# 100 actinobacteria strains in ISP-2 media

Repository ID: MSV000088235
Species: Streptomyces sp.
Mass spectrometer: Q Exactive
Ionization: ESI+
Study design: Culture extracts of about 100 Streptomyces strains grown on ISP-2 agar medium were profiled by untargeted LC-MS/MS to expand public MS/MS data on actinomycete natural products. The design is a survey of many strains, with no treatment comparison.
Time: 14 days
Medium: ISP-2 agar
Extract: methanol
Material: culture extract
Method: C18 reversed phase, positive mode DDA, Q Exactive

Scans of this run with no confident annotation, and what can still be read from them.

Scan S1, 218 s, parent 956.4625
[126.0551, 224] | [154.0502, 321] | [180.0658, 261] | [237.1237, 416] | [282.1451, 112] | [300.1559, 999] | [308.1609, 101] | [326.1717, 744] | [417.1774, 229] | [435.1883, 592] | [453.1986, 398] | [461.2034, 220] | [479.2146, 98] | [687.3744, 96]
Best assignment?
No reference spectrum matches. Formula: undetermined. Fragments with one fitting formula: 154.0502 C7H8NO3+, 126.0551 C6H8NO2+.

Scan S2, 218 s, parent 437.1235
[128.1072, 162] | [195.0808, 220] = C14H11O+ | [212.0835, 632] = C14H12O2+• | [213.0915, 999] = C14H13O2+ | [317.1173, 101] = C21H17O3+ | [345.1125, 214] = C22H17O4+ (loss of C2H4O4) | [363.1232, 208] = C22H19O5+ (loss of C2H2O3) | [373.1077, 237] = C23H17O5+ (loss of CH2O2 + H2O) | [381.1338, 171] = C22H21O6+ (loss of C2O2) | [391.1182, 644] = C23H19O6+ (loss of CH2O2) | [392.1216, 100] | [409.1289, 736] = C23H21O7+ (loss of CO) | [410.1322, 145] | [419.1131, 89] = C24H19O7+ (loss of H2O)
Annotation?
Tentative composition C24H21O8+.

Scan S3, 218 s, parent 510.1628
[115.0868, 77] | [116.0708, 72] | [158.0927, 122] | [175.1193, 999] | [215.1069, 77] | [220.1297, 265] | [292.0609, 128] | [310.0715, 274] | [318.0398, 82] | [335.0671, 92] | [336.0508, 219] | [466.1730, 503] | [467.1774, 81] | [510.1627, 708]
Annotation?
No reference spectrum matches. Formula: undetermined. Mass differences fit CO2 to 466.1730. Fragments with one fitting formula: 116.0708 C5H10NO2+, 115.0868 C5H11N2O+.

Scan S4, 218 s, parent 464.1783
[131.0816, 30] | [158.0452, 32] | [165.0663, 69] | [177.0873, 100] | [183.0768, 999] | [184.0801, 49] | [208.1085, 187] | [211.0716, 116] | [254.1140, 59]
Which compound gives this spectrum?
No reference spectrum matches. Formula: undetermined.

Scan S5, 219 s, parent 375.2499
[113.0711, 419] = C5H9N2O+ | [114.0552, 348] = C5H8NO2+ | [116.0708, 98] = C5H10NO2+ | [120.0810, 306] = C8H10N+ | [131.0817, 590] = C5H11N2O2+ | [159.0768, 138] = C6H11N2O3+ | [166.0866, 148] = C9H12NO2+ | [177.0873, 999] = C6H13N2O4+ | [198.1492, 806] = C11H20NO2+ | [211.1081, 271] | [283.2021, 300] = C15H27N2O3+ (loss of C3H8O3) | [311.1970, 153] = C16H27N2O4+ (loss of C2H8O2) | [329.2076, 139] = C16H29N2O5+ (loss of C2H6O) | [339.1922, 172]
Annotation?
Tentative composition C18H35N2O6+. Likely class: Carboxylic acids and derivatives.

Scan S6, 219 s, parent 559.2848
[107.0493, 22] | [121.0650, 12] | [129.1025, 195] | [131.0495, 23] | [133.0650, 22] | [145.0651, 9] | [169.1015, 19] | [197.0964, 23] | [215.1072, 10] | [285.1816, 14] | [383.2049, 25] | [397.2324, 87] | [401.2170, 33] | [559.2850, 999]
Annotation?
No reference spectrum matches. Tentative formulas, best first: C30H43N2O6S+ (score 0.14, explains 97%). Mass differences fit C6H10O5 to 397.2324. Fragments with one fitting formula: 169.1015 C13H13+, 129.1025 C6H13N2O+, 121.0650 C8H9O+, 107.0493 C7H7O+.

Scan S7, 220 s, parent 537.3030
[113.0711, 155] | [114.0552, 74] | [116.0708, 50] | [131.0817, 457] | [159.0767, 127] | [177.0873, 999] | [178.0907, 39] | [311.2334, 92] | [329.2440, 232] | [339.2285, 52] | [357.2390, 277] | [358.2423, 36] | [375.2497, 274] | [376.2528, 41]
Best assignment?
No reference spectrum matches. Formula: undetermined. Mass differences fit C6H10O5 to 375.2497, C6H12O6 to 357.2390. Fragments with one fitting formula: 131.0817 C5H11N2O2+, 116.0708 C5H10NO2+, 114.0552 C5H8NO2+, 113.0711 C5H9N2O+.

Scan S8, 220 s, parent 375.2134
[113.0712, 413] = C5H9N2O+ | [114.0552, 372] = C5H8NO2+ | [116.0708, 94] = C5H10NO2+ | [120.0810, 202] = C8H10N+ | [131.0818, 544] = C5H11N2O2+ | [159.0767, 128] = C6H11N2O3+ | [166.0866, 95] = C9H12NO2+ | [177.0873, 915] = C6H13N2O4+ | [198.1492, 999] = C11H20NO2+ | [211.1081, 184] = C10H15N2O3+ | [283.2021, 400] = C15H27N2O3+ (loss of C2H4O4) | [311.1971, 174] = C16H27N2O4+ (loss of CH2O2 + H2O) | [329.2076, 156] = C16H29N2O5+ (loss of CH2O2) | [339.1921, 185] = C17H27N2O5+ (loss of 2 H2O)
Best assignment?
Tentative composition C17H31N2O7+.

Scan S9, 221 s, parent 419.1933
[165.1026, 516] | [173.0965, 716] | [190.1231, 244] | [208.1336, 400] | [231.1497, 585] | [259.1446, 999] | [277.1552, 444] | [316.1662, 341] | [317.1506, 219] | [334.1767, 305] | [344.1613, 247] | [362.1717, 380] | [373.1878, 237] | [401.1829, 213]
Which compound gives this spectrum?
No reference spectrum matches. Tentative formulas, best first: C20H27N4O6+ (score 0.58, explains 100%). Top candidate: [M+H]+ of C20H26N4O6. If C20H27N4O6+: peaks explained: 401.1829 C20H25N4O5+, 373.1878 C19H25N4O4+, 362.1717 C18H24N3O5+, 344.1613 C18H22N3O4+, 334.1767 C17H24N3O4+, 317.1506 C17H21N2O4+, 316.1662 C17H22N3O3+, 277.1552 C15H21N2O3+, 259.1446 C15H19N2O2+, 231.1497 C14H19N2O+, 208.1336 C12H18NO2+, 190.1231 C12H16NO+, 173.0965 C12H13O+, 165.1026 C9H13N2O+. Mass differences fit H2O to 401.1829, CH2O2 to 373.1878, C2H5NO2 to 344.1613.

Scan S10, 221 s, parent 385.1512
[130.0654, 390] = C9H8N+ | [188.0709, 307] = C11H10NO2+ | [199.0716, 78] = C8H11N2O4+ | [262.0979, 71] = C16H12N3O+ | [279.1245, 99] = C16H15N4O+ | [280.1086, 87] = C16H14N3O2+ | [297.1351, 430] = C16H17N4O2+ (loss of C3H4O3) | [298.1192, 64] = C16H16N3O3+ (loss of C3H5NO2) | [321.1352, 663] = C18H17N4O2+ (loss of CH2O2 + H2O) | [322.1384, 60] | [339.1458, 999] = C18H19N4O3+ (loss of CH2O2) | [340.1492, 104] | [343.1407, 106] = C17H19N4O4+ (loss of C2H2O) | [367.1408, 61] = C19H19N4O4+ (loss of H2O)
Best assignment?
Ion C19H21N4O5+, likely [M+H]+ of C19H20N4O5; structure open.

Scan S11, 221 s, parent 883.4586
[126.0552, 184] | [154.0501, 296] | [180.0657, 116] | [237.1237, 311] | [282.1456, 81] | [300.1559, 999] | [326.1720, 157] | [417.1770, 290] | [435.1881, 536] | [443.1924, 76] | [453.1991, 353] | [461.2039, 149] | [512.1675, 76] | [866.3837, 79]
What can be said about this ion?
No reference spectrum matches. Formula: undetermined. Fragments with one fitting formula: 154.0501 C7H8NO3+, 126.0552 C6H8NO2+.

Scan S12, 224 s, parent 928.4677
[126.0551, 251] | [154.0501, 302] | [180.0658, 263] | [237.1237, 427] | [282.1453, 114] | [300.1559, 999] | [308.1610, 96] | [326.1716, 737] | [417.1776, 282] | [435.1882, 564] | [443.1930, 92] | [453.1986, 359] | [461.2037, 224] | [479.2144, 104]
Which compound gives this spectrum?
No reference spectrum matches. Formula: undetermined. Fragments with one fitting formula: 154.0501 C7H8NO3+, 126.0551 C6H8NO2+.

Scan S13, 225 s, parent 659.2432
[137.0712, 61] = C7H9N2O+ | [157.0610, 36] | [165.0662, 69] = C8H9N2O2+ | [182.0927, 999] | [183.0962, 45] | [209.0924, 579] = C10H13N2O3+ | [210.0876, 262] = C11H14O4+• | [237.0874, 175] = C11H13N2O4+ | [400.1623, 55] | [405.1522, 40] | [418.1729, 917] | [419.1760, 110]
Annotation?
Tentative composition C32H39N2O13+. This ion alone may not settle the call.

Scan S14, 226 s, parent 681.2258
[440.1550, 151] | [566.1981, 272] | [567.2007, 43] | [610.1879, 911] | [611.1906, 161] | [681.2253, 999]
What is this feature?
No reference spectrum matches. Tentative formulas, best first: C32H38N2NaO13+ (score 0.17, explains 94%).

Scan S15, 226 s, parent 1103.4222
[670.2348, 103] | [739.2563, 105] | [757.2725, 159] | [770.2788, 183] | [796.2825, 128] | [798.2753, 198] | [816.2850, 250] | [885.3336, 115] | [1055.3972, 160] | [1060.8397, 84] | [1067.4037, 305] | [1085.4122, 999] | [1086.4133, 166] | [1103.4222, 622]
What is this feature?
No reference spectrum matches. Formula: undetermined. Mass differences fit H2O to 1085.4122, 2 H2O to 1067.4037.

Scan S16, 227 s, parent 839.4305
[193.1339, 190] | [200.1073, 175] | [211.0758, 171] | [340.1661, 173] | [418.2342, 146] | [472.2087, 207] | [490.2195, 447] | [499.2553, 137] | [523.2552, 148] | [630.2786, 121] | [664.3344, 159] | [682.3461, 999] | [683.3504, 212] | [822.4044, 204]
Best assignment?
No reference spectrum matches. Formula: undetermined. Mass differences fit NH3 to 822.4044.

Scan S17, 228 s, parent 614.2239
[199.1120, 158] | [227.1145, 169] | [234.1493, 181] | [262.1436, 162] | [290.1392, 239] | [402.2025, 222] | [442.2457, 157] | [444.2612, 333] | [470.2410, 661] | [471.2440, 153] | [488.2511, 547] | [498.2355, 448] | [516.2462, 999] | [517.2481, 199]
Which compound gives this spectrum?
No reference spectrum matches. Formula: undetermined. Mass differences fit H3PO4 to 516.2462.

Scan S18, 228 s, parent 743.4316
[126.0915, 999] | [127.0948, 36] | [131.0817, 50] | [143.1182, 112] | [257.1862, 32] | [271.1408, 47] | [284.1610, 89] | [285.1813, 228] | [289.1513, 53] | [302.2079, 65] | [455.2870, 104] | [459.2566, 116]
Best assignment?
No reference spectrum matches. Formula: undetermined. Fragments with one fitting formula: 143.1182 C7H15N2O+, 126.0915 C7H12NO+.

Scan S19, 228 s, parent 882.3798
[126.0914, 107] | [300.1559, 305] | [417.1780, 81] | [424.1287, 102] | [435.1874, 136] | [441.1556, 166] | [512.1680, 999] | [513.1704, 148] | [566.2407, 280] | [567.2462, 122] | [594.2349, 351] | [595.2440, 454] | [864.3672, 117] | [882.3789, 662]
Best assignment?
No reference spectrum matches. Formula: undetermined. Mass differences fit H2O to 864.3672. Fragments with one fitting formula: 126.0914 C7H12NO+.

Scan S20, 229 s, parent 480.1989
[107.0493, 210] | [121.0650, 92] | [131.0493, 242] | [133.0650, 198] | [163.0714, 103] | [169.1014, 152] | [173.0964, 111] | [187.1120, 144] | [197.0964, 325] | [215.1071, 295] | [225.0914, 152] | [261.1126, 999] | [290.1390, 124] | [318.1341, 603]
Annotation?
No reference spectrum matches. Tentative formulas, best first: C22H30N3O9+ (score 0.18, explains 97%). Fragments with one fitting formula: 169.1014 C13H13+, 121.0650 C8H9O+, 107.0493 C7H7O+.

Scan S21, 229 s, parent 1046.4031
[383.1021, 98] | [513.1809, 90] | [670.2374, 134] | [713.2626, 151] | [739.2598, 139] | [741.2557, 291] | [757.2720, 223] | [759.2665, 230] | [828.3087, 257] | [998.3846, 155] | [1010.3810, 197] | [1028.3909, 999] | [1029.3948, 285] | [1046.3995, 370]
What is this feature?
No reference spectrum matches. Formula: undetermined. Mass differences fit H2O to 1028.3909, 2 H2O to 1010.3810.

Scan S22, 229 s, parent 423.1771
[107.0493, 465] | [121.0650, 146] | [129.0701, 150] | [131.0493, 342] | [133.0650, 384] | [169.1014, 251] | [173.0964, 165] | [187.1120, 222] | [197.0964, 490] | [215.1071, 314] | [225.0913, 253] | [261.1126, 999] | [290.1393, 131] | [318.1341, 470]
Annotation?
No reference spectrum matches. Tentative formulas, best first: C20H27N2O8+ (score 0.20, explains 100%). Fragments with one fitting formula: 169.1014 C13H13+, 129.0701 C10H9+, 121.0650 C8H9O+, 107.0493 C7H7O+.

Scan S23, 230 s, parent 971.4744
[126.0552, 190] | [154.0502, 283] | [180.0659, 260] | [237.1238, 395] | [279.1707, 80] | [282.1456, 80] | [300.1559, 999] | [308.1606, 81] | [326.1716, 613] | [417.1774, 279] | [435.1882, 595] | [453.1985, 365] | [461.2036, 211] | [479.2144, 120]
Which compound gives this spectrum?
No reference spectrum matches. Formula: undetermined. Fragments with one fitting formula: 154.0502 C7H8NO3+, 126.0552 C6H8NO2+.

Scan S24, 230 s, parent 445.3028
[113.0711, 121] = C5H9N2O+ | [114.0551, 49] = C5H8NO2+ | [129.1024, 255] = C6H13N2O+ | [130.0864, 436] = C6H12NO2+ | [131.0817, 162] = C5H11N2O2+ | [147.1130, 999] = C6H15N2O2+ | [148.1162, 31] | [159.0767, 36] | [224.2012, 32] | [271.2020, 150] = C14H27N2O3+ | [287.2334, 37] | [299.1970, 219] = C15H27N2O4+ | [305.1823, 46] = C12H25N4O5+ | [445.3028, 747] = precursor
What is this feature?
Ion C21H41N4O6+, likely [M+H]+ of C21H40N4O6; structure open. Likely class: Carboxylic acids and derivatives.

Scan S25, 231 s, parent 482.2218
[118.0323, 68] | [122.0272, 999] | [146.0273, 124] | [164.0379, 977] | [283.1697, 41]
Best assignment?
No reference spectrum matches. Tentative formulas, best first: C24H36NO7S+ (score 0.10, explains 94%).

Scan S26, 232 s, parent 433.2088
[113.0711, 739] = C5H9N2O+ | [145.1013, 258] = C11H13+ | [153.0661, 318] = C7H9N2O2+ | [173.0963, 715] = C12H13O+ | [190.1228, 504] = C12H16NO+ | [208.1335, 999] = C12H18NO2+ | [236.1284, 281] = C13H18NO3+ | [247.1444, 347] = C14H19N2O2+ | [265.1551, 520] = C14H21N2O3+ | [330.1813, 343] = C18H24N3O3+ | [348.1924, 340] = C18H26N3O4+ (loss of C3H3NO2) | [358.1768, 246] = C19H24N3O4+ (loss of C2H5NO2) | [360.1921, 238] = C19H26N3O4+ (loss of C2H3NO2) | [387.2033, 332] = C20H27N4O4+ (loss of CH2O2)
Which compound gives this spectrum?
Tentative composition C21H29N4O6+.

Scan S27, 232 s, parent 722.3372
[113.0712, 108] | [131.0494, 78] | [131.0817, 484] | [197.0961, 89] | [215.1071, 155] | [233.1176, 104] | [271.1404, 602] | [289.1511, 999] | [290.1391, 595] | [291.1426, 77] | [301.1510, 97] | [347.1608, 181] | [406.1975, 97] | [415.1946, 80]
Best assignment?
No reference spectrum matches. Formula: undetermined. Fragments with one fitting formula: 131.0817 C5H11N2O2+, 113.0712 C5H9N2O+.

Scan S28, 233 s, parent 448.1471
[156.0294, 70] = C6H6NO4+ | [169.0611, 170] = C7H9N2O3+ | [181.0610, 933] = C8H9N2O3+ | [182.0645, 41] | [194.0927, 999] = C9H12N3O2+ | [195.0963, 42] | [222.0878, 66] | [240.0983, 837] | [241.1021, 44]
What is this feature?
Tentative composition C22H23N3NaO6+. This ion alone may not settle the call.

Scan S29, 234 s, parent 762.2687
[182.0927, 188] = C8H12N3O2+ | [210.0876, 153] = C9H12N3O3+ | [222.0701, 269] = C10H12N3OS+ | [241.0975, 403] = C14H13N2O2+ | [268.0756, 271] | [269.0926, 999] = C15H13N2O3+ | [270.0961, 82] | [286.1192, 101] = C15H16N3O3+ | [312.1348, 292] = C17H18N3O3+ | [424.1624, 136] | [450.1781, 297] | [467.2046, 876] | [468.2076, 107] | [495.1998, 226]
Annotation?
Tentative composition C39H44N3O11S+.
Structure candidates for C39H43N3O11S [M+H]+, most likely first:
0.24 Trabectedin, COc1cc2c(cc1O)CCNC21CSC2c3c(OC(C)=O)c(C)c4c(c3C(COC1=O)N1C(O)C3Cc5cc(C)c(OC)c(O)c5C(C21)N3C)OCO4
0.76 none of these
